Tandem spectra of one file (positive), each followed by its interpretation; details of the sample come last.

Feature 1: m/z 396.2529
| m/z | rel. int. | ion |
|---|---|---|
| 340.189 | 999 | C21H26NO3+ (loss of C4H8) |
| 396.252 | 736 | precursor |
| 324.160 | 622 | C20H22NO3+ (loss of C5H12) |
| 311.152 | 425 | C19H21NO3+• |
| 296.128 | 421 | C18H18NO3+ |
| 202.121 | 404 |  |
| 341.193 | 359 |  |
| 379.226 | 321 | C25H31O3+ (loss of NH3) |
| 295.136 | 313 |  |
| 352.190 | 307 | C22H26NO3+ (loss of C3H8) |
| 325.165 | 296 |  |
| 323.165 | 247 | C21H23O3+ (loss of C4H11N) |
| 310.145 | 203 | C19H20NO3+ (loss of C6H14) |
| 284.126 | 151 | C17H18NO3+ |
| 342.202 | 129 |  |
| 351.189 | 126 |  |
| 278.116 | 118 |  |
| 353.177 | 116 |  |
| 133.098 | 114 |  |
| 201.164 | 108 | C15H21+ |
| 253.082 | 108 |  |
| 298.144 | 108 | C18H20NO3+ (loss of C7H14) |
| 339.185 | 108 | C21H25NO3+• |
| 297.254 | 106 |  |
| 110.106 | 100 |  |
| 322.182 | 100 | C21H24NO2+ (loss of C4H10O) |
| 309.157 | 97 |  |
| 159.102 | 95 | C8H15O3+ |
| 217.146 | 95 |  |
| 294.122 | 95 |  |
| 79.905 | 93 |  |
| 157.092 | 93 |  |
| 380.230 | 91 |  |
| 109.094 | 83 |  |
| 119.085 | 81 | C9H11+ |
| 264.104 | 81 |  |
Best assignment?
Best ion formula, uncertain: C25H34NO3+. (p = 0.85). Retention 5.8 min.
Possible structures for C25H33NO3 [M+H]+ (probability): CCN(c1ccc(C(=O)OC)cc1)c1cc2c(c(C(C)(C)C)c1C)OCC2(C)C 0.10; CCOC(=O)c1ccc(N(CC)c2cc(C(C)(C)C)c3c(c2)C(C)(C)CO3)cc1 0.07; not listed 0.83

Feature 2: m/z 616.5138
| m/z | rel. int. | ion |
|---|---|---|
| 279.231 | 999 | C18H31O2+ |
| 261.221 | 521 | C18H29O+ |
| 217.195 | 471 | C16H25+ |
| 235.205 | 340 | C16H27O+ |
| 161.131 | 304 |  |
| 95.087 | 274 | C7H11+ |
| 297.243 | 269 | C18H33O3+ |
| 285.240 | 252 | C17H33O3+ |
| 135.116 | 243 | C10H15+ |
| 165.128 | 195 | C11H17O+ |
| 262.226 | 188 |  |
| 223.166 | 174 |  |
| 97.103 | 150 |  |
| 137.129 | 140 |  |
| 233.228 | 140 |  |
| 280.238 | 136 |  |
| 109.101 | 133 | C8H13+ |
| 236.209 | 133 |  |
| 218.198 | 128 |  |
| 163.147 | 124 |  |
| 129.131 | 117 |  |
| 159.112 | 112 |  |
| 119.084 | 109 |  |
| 155.101 | 109 |  |
| 243.209 | 109 |  |
| 123.116 | 107 | C9H15+ |
| 143.105 | 107 |  |
| 193.194 | 107 | C14H25+ |
| 97.066 | 102 |  |
| 139.112 | 102 | C9H15O+ |
| 151.148 | 102 | C11H19+ |
| 99.046 | 100 |  |
| 286.236 | 100 | C16H32NO3+ |
| 286.261 | 97 |  |
| 147.117 | 95 | C11H15+ |
| 540.002 | 95 |  |
What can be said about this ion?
Best ion formula, uncertain: C35H70NO7+. Retention 5.8 min.

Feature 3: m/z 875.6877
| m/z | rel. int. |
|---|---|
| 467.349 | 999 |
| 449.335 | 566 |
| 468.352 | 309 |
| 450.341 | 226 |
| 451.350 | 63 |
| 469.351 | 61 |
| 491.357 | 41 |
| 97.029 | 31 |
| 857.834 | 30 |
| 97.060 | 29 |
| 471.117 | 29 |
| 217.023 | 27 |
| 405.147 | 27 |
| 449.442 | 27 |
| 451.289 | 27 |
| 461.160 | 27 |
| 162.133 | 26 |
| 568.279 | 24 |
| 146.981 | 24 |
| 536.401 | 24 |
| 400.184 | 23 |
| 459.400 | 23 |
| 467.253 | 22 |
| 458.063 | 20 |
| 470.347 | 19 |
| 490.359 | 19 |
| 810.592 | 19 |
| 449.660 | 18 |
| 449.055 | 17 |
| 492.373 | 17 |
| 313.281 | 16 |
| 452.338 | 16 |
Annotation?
Best ion formula, uncertain: C58H92NaO4+. Another ion of the same compound would help confirm this. Retention 5.9 min.

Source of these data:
Organism: Mus musculus
Instrument: impact
Sample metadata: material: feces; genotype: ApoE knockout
Data set: ApoE-Knockout Mice Hypoxia Antibiotics
MassIVE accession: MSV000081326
